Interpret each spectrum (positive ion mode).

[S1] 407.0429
127.024	3
145.035	6
167.055	2
171.014	2
171.050	2
185.066	7	C5H13O7+
189.024	4
195.050	13	C6H11O7+
211.045	3
213.061	9	C6H13O8+
215.016	100	C6H8NaO7+
239.040	9	C7H11O9+
257.050	5	C7H13O10+
273.046	2
283.030	3
301.041	5	C8H13O12+
371.010	4
389.021	4
Call: Likely Citric acid, O=C(O)CC(O)(CC(=O)O)C(=O)O (C6H8O7, [2M+Na]+). Likely class: Carboxylic acids and derivatives. This ion alone may not settle the call. Retention time: 247 s.

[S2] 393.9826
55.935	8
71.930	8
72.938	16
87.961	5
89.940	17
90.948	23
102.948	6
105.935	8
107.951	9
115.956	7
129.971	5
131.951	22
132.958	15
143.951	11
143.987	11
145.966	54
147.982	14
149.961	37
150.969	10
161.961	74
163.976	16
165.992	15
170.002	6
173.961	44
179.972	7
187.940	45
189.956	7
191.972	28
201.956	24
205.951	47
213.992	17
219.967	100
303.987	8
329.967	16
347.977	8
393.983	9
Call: Likely inorganic or metal-containing ion. Retention time: 247 s.

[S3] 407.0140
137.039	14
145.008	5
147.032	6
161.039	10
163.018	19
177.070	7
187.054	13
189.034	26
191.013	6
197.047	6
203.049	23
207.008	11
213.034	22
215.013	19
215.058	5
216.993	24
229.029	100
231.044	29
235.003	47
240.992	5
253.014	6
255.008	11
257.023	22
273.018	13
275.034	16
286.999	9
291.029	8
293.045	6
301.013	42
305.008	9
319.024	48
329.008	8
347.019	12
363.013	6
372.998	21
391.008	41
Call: Ranked ion formulas (unconfirmed): C11H11N4O11S+, score 0.12. Retention time: 247 s.

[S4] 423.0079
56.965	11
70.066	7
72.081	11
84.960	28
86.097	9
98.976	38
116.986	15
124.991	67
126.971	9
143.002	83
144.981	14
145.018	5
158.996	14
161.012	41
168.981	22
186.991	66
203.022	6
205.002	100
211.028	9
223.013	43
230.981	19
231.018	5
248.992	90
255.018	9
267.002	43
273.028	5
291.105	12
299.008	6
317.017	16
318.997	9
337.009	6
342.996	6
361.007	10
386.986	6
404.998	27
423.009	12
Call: Likely calcium adduct ion: CaC13H14NO11Na+. Retention time: 248 s.

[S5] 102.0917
55.013	5
56.050	9	C3H6N+ (loss of C2H6O)
56.058	5
56.966	44
57.071	41	C4H9+ (loss of CH3NO)
58.066	29	C3H8N+ (loss of C2H4O)
60.045	28	C2H6NO+ (loss of C3H6)
61.029	17
67.883	5
70.013	16
74.009	5
74.097	7	C4H12N+ (loss of CO)
79.018	28
84.045	12
84.081	100	C5H10N+ (loss of H2O)
85.029	16
85.065	31	C5H9O+ (loss of NH3)
102.092	79	C5H12NO+ (precursor)
Call: Best ion formula, uncertain: C5H12NO+. Retention time: 248 s.

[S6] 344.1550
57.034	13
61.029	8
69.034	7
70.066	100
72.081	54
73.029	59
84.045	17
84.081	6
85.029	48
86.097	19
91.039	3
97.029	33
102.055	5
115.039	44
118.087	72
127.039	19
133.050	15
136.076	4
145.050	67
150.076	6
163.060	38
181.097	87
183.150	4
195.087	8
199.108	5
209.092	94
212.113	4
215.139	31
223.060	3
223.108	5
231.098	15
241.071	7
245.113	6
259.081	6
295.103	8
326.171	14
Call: By mass alone: 127.039 C6H7O3+, 118.087 C5H12NO2+, 115.039 C5H7O3+, 102.055 C4H8NO2+, 97.029 C5H5O2+, 86.097 C5H12N+, 85.029 C4H5O2+, 84.081 C5H10N+, 84.045 C4H6NO+, 73.029 C3H5O2+, 72.081 C4H10N+, 70.066 C4H8N+, 69.034 C4H5O+, 61.029 C2H5O2+, 57.034 C3H5O+. Retention time: 248 s.

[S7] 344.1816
57.034	15	C3H5O+
61.029	7	C2H5O2+
69.034	9	C4H5O+
70.066	100	C4H8N+
72.081	51	C4H10N+
73.029	54	C3H5O2+
84.045	17	C4H6NO+
84.081	4
85.029	45	C4H5O2+
86.097	15	C5H12N+
91.039	4
97.029	32	C5H5O2+
102.055	6	C4H8NO2+
115.039	43	C5H7O3+
118.087	82	C5H12NO2+
127.039	24	C6H7O3+
133.050	14	C5H9O4+
145.050	67	C6H9O4+
150.076	5	C5H12NO4+
163.060	37	C6H11O5+
175.119	6
181.097	92	C9H13N2O2+
195.087	7	C7H15O6+
199.108	8	C9H15N2O3+
209.092	94	C10H13N2O3+
215.139	22	C10H19N2O3+
223.107	5
231.098	17	C9H15N2O5+
241.070	5
245.113	4
259.081	7
280.166	5	C14H22N3O3+ (loss of CH2O2 + H2O)
295.103	10
310.147	3
326.171	16	C15H24N3O5+ (loss of H2O)
344.180	11	C15H26N3O6+ (precursor)
Call: [M+H]+ of C15H25N3O6; a weak lead is Glu-Pro-Val, CC(C)C(NC(=O)C1CCCN1C(=O)C(N)CCC(=O)O)C(=O)O or something close to it. Retention time: 249 s.
Ranked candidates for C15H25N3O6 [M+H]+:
  Glu-Pro-Val, CC(C)C(NC(=O)C1CCCN1C(=O)C(N)CCC(=O)O)C(=O)O (12%)
  something else (88%)

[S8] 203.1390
57.045	3
70.066	8	C4H8N+
84.045	11	C4H6NO+
84.960	7
86.097	60	C5H12N+
98.060	7	C5H8NO+
116.071	22	C5H10NO2+ (loss of C4H9NO)
117.066	3
126.055	2
128.046	41
130.050	14	C5H8NO3+ (loss of C4H11N)
132.102	100	C6H14NO2+ (loss of C3H5NO)
133.975	9
143.034	3
143.045	4
143.997	4
145.050	4
154.025	4
157.076	17
157.097	5	C7H13N2O2+ (loss of C2H6O)
157.134	25	C8H17N2O+ (loss of CH2O2)
158.081	8
160.072	2
162.007	6
162.076	4
171.076	4
179.980	2
185.128	2
203.138	14	C9H19N2O3+ (precursor)
Call: [M+H]+ of C9H18N2O3; a weak lead is Ala-Leu, CC(C)CC(NC(=O)C(C)N)C(=O)O or something close to it. Likely class: Carboxylic acids and derivatives. Retention time: 249 s.
Ranked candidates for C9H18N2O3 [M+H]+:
  Ala-Leu, CC(C)CC(NC(=O)C(C)N)C(=O)O (58%)
  Ala-Ile, CCC(C)C(NC(=O)C(C)N)C(=O)O (17%)
  2-(3-aminopropanoylamino)-3-methylpentanoic acid, CCC(C)C(NC(=O)CCN)C(=O)O (4%)
  something else (21%)

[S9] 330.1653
70.066	100	C4H8N+
72.081	21	C4H10N+
74.061	2
84.045	3
86.097	18	C5H12N+
88.040	7	C3H6NO2+
116.071	3
118.086	5	C5H12NO2+
125.071	4
167.081	8	C8H11N2O2+
171.113	4	C8H15N2O2+
175.119	3
183.149	10	C10H19N2O+
185.092	56	C8H13N2O3+
188.139	2
196.060	4	C9H10NO4+
199.108	8	C9H15N2O3+
211.144	10	C11H19N2O2+
213.087	32	C9H13N2O4+
215.139	48	C10H19N2O3+
217.118	60	C9H17N2O4+
225.124	10	C11H17N2O3+
229.155	12	C11H21N2O3+
253.118	9
295.129	12
312.156	8	C14H22N3O5+ (loss of H2O)
312.191	3
330.166	28	C14H24N3O6+ (precursor)
Call: [M+H]+ of C14H23N3O6; a weak lead is Asp-Pro-Val, CC(C)C(NC(=O)C1CCCN1C(=O)C(N)CC(=O)O)C(=O)O or something close to it. Retention time: 250 s.
Ranked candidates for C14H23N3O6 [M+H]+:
  Asp-Pro-Val, CC(C)C(NC(=O)C1CCCN1C(=O)C(N)CC(=O)O)C(=O)O (41%)
  something else (59%)

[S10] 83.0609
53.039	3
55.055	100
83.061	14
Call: The ion is C4H7N2+. Retention time: 250 s.

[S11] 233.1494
56.050	6	C3H6N+
70.066	3
72.081	4	C4H10N+
74.061	100	C3H8NO+
84.045	4
84.081	3
86.097	21	C5H12N+
98.985	3
101.071	3
111.006	7
120.081	9	C8H10N+
130.086	2
132.102	33	C6H14NO2+
143.118	2
145.029	7
160.988	5
169.133	3
187.144	22	C9H19N2O2+ (loss of CH2O2)
209.938	3
215.016	3
215.139	10	C10H19N2O3+ (loss of H2O)
233.150	29	C10H21N2O4+ (precursor)
Call: Likely formula C10H20N2O4 ([M+H]+, ion C10H21N2O4+). Likely class: Carboxylic acids and derivatives. Retention time: 250 s.
Ranked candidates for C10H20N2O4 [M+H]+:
  Threonylleucine, CC(C)CC(NC(=O)C(N)C(C)O)C(=O)O (30%)
  Thr-Ile, CCC(C)C(NC(=O)C(N)C(C)O)C(=O)O (10%)
  something else (60%)

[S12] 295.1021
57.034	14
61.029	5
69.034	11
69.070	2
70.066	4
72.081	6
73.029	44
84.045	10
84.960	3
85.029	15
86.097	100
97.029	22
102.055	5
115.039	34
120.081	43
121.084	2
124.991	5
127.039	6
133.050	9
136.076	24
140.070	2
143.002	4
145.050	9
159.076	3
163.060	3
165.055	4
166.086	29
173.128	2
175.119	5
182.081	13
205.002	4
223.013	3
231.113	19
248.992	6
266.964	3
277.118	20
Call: Neutral losses: C6H12O6 to 115.039. By mass alone: 127.039 C6H7O3+, 115.039 C5H7O3+, 102.055 C4H8NO2+, 97.029 C5H5O2+, 86.097 C5H12N+, 85.029 C4H5O2+, 84.045 C4H6NO+, 73.029 C3H5O2+, 72.081 C4H10N+, 69.034 C4H5O+, 61.029 C2H5O2+, 57.034 C3H5O+. Retention time: 251 s.

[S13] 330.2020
70.066	100	C4H8N+
72.081	19	C4H10N+
74.061	3
84.045	5	C4H6NO+
84.081	3
86.097	25	C5H12N+
88.040	7	C3H6NO2+
102.055	2
116.071	2
118.087	4	C5H12NO2+
125.071	4	C6H9N2O+
167.082	6	C8H11N2O2+
168.066	3
169.134	3
171.113	5	C8H15N2O2+
173.129	2
175.119	4
183.149	9	C10H19N2O+
185.092	57	C8H13N2O3+
188.139	4
195.076	3
196.061	5
199.107	7
211.144	15	C11H19N2O2+
213.087	33	C9H13N2O4+
215.139	57	C10H19N2O3+
216.142	2
217.118	67	C9H17N2O4+
225.123	9	C11H17N2O3+
229.155	19	C11H21N2O3+
231.098	3
253.118	9	C12H17N2O4+ (loss of C3H11NO)
295.129	14
312.156	10
312.191	4
330.202	27	C15H28N3O5+ (precursor)
Call: [M+H]+ of C15H27N3O5; a weak lead is Ile-Pro-Thr, CCC(C)C(N)C(=O)N1CCCC1C(=O)NC(C(=O)O)C(C)O or something close to it. Retention time: 251 s.

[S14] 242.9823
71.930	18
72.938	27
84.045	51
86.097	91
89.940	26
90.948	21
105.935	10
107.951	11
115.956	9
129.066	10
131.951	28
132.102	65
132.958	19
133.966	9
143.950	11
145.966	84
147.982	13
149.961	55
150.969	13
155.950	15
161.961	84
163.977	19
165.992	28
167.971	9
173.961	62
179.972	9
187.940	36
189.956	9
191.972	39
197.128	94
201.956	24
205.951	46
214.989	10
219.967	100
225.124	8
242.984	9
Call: Likely inorganic or metal-containing ion. Retention time: 252 s.

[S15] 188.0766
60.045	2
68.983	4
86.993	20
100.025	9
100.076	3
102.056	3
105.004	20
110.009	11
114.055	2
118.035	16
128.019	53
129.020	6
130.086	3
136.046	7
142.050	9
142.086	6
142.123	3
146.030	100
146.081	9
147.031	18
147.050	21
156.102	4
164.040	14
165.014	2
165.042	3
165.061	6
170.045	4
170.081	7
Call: Neutral losses: C3H6 to 146.030. Retention time: 254 s.

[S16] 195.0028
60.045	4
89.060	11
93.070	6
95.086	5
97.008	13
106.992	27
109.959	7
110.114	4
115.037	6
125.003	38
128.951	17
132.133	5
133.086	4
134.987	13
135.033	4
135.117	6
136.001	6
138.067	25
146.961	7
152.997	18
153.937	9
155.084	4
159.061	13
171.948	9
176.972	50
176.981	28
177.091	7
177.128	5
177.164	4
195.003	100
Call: The ion is C3H9NaO6P+. This scan alone may not settle the call. Some main peaks are unassigned, so the spectrum may be mixed. Retention time: 254 s.

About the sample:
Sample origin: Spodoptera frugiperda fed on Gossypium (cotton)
Acquired on: Q Exactive
Preparation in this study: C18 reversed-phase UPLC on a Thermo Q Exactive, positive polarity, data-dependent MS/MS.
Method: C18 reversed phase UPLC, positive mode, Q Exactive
Material: larval midgut content
Data set: Massive Cotton pos gutcontent faeces
Accession: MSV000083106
